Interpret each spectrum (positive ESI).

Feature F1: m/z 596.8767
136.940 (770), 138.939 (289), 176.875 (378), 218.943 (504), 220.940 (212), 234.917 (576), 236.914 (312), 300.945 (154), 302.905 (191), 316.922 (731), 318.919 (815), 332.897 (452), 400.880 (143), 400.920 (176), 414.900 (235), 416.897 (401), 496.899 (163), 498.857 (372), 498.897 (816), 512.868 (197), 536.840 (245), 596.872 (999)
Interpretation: Reads as inorganic or metal-containing ion. RT = 0.4 min

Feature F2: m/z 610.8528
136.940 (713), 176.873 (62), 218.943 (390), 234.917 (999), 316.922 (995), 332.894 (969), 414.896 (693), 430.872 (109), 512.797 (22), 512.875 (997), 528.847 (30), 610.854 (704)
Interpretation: Reads as inorganic or metal-containing ion. RT = 0.4 min

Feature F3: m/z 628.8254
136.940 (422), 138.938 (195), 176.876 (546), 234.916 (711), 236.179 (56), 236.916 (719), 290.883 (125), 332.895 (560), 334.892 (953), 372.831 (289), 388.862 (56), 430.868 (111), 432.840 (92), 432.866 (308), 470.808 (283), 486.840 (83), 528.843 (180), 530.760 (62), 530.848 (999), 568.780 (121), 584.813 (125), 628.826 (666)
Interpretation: Reads as inorganic or metal-containing ion. RT = 0.4 min

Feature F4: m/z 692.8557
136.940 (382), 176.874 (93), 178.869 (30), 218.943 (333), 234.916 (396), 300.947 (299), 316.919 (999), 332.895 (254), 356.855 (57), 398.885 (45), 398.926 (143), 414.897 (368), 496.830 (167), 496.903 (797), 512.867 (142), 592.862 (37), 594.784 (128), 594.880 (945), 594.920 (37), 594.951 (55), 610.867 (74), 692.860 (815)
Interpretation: Reads as inorganic or metal-containing ion. RT = 0.4 min

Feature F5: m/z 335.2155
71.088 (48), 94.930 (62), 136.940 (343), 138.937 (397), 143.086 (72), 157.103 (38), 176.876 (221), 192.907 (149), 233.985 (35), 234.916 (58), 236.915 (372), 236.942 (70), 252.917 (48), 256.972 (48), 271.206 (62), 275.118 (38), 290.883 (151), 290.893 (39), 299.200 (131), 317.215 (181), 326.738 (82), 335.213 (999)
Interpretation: Low-mass fragments fit 143.086 C11H11+. No confident formula. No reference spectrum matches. RT = 0.5 min

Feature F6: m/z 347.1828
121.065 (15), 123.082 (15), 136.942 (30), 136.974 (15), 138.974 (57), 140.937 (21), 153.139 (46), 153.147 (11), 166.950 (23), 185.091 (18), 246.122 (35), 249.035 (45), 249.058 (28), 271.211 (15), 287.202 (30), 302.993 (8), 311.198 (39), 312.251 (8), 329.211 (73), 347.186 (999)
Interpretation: Low-mass fragments fit 153.139 C9H17N2+, 123.082 C8H11O+. No confident formula. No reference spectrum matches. RT = 0.5 min

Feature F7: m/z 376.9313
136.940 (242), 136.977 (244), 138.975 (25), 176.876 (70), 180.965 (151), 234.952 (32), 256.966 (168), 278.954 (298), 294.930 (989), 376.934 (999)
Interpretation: Reads as inorganic or metal-containing ion. RT = 0.5 min

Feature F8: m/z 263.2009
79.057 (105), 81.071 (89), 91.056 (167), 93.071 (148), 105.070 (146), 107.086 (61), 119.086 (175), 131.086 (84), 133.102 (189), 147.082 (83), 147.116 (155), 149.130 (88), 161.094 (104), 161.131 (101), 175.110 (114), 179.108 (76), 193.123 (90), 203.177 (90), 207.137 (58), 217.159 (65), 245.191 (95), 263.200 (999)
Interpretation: Precursor loses H2O to 245.191, C2H6O to 217.159, C4H8 to 207.137. Tentatively the lipid FA 17:3;O (C17H28O3, [M+H-H2O]+). RT = 0.5 min

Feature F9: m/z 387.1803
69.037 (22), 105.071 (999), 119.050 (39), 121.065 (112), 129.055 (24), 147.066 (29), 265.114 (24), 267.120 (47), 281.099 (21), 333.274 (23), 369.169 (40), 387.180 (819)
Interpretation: Likely formula C22H26O6 ([M+H]+, ion C22H27O6+). RT = 0.5 min.
Possible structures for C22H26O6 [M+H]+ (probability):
- 0.51 Cc1ccc(C2OC3COC(c4ccc(C)cc4)OC3C(C(O)CO)O2)cc1
- 0.05 Cc1ccc(C2OCC(C3OC(c4ccc(C)cc4)OC3C(O)CO)O2)cc1
- 0.04 Cc1ccc(C2OCC(C(O)C(O)C3COC(c4ccc(C)cc4)O3)O2)cc1
- 0.40 not listed

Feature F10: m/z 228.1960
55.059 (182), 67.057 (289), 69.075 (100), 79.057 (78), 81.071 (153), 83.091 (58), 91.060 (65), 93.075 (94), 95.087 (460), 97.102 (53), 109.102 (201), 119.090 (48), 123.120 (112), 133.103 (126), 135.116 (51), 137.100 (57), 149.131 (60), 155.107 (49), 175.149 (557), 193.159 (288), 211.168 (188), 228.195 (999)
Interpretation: Precursor loses NH3 to 211.168, H2O + NH3 to 193.159. The ion is C13H26NO2+. RT = 0.5 min

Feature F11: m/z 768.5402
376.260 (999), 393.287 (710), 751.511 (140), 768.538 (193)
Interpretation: Precursor loses NH3 to 751.511. [2M+NH4]+ of C21H33N3O3; best candidate, uncertain: CC(C)(C)C(=O)Nc1cc(NC(=O)C(C)(C)C)cc(NC(=O)C(C)(C)C)c1. This ion alone may not settle the call. RT = 0.6 min

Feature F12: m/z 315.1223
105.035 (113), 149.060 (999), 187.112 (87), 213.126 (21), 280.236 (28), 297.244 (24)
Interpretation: [M+H]+ of C18H18O5; best candidate, uncertain: Diethylene glycol dibenzoate, O=C(OCCOCCOC(=O)c1ccccc1)c1ccccc1. A better scan would help confirm this. RT = 0.7 min.
Possible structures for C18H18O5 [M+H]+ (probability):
- 0.59 Diethylene glycol dibenzoate, O=C(OCCOCCOC(=O)c1ccccc1)c1ccccc1
- 0.41 not listed

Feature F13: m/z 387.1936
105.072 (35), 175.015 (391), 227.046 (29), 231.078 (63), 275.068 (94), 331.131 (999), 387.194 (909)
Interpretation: Precursor loses C4H8 to 331.131. Tentative formulas, best first: C19H32O6P+ 0.53; C24H28NaO3+ 0.11. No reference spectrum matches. RT = 0.7 min

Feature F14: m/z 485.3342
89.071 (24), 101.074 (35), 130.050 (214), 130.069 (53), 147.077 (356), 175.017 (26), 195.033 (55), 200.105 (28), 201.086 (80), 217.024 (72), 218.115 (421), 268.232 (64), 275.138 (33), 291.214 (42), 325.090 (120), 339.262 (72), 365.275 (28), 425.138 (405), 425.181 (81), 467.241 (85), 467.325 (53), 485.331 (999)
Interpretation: Precursor loses H2O to 467.325. Ion formula probably C24H45N4O6+. RT = 0.7 min.
Possible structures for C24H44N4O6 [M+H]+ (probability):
- 0.23 CCCCCCCCCCCCCC(=O)NCC(=O)NC(C)C(=O)NC(CCC(N)=O)C(=O)O
- 0.05 CCCCCCCCCCCCCC(=O)NC(C)C(=O)NCC(=O)NC(CCC(N)=O)C(=O)O
- 0.03 CC(C)CCCCCCCCCC(=O)NC(C)C(=O)NC(C)C(=O)NC(CCC(N)=O)C(=O)O (in silico)
- 0.69 not listed

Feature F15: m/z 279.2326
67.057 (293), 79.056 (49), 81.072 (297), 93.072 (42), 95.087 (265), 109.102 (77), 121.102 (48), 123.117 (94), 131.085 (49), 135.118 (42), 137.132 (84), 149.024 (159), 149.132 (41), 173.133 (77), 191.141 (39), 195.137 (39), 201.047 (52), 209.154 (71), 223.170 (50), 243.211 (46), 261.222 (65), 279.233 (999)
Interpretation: Precursor loses H2O to 261.222, 2 H2O to 243.211, C4H8 to 223.170. The ion is C18H31O2+. A better scan would help confirm this. RT = 0.7 min

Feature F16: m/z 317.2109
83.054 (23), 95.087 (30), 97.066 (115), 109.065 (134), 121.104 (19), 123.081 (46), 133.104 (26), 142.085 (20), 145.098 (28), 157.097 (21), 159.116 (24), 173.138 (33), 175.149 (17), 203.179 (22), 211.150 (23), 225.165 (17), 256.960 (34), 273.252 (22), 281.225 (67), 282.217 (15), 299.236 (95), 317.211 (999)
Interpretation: Tentatively the lipid FA 18:3;O (C18H30O3, [M+Na]+). This ion alone may not settle the call. RT = 0.8 min

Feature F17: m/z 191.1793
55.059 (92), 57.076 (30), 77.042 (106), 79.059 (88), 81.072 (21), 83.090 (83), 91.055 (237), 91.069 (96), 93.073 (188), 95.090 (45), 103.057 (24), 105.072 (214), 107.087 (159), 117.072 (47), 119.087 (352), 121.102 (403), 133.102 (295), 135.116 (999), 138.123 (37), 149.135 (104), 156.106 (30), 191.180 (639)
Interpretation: Precursor loses C4H8 to 135.116. The ion is C14H23+. A better scan would help confirm this. RT = 0.8 min

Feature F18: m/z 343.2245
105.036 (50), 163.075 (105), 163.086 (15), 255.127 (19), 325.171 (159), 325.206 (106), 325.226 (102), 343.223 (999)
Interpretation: Ion formula probably C20H32NaO3+. A better scan would help confirm this. RT = 0.8 min

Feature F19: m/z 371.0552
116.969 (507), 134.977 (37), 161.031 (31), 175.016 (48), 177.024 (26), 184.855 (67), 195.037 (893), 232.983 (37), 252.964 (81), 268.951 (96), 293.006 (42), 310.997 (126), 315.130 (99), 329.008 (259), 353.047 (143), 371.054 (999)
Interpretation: Reads as metal adduct ion. RT = 0.8 min

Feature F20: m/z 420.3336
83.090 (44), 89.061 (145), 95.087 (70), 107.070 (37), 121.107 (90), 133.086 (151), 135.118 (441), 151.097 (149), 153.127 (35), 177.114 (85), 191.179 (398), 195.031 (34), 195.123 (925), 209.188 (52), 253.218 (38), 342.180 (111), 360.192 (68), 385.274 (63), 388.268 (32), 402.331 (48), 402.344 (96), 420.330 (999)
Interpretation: Likely formula C22H42O6 ([M+NH4]+, ion C22H46NO6+). RT = 0.8 min

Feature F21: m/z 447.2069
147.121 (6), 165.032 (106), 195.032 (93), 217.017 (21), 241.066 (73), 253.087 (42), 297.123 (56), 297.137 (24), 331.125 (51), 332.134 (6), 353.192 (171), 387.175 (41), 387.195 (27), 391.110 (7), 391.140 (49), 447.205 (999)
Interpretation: Tentative formulas, best first: C22H31N4O4S+ 0.12. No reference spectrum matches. RT = 0.8 min

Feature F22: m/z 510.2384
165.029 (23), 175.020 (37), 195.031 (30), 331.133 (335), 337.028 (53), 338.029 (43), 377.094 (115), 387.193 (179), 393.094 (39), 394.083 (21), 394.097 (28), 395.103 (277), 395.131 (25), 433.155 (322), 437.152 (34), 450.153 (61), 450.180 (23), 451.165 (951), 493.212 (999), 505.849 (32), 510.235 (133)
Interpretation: Precursor loses NH3 to 493.212, C3H9N to 451.165. Likely formula C22H38O8P2 ([M+NH4]+, ion C22H42NO8P2+). A better scan would help confirm this. RT = 0.8 min

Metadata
Species named by the depositors: Homo sapiens/Rattus norvegicus
Method: QTOF positive mode
Project: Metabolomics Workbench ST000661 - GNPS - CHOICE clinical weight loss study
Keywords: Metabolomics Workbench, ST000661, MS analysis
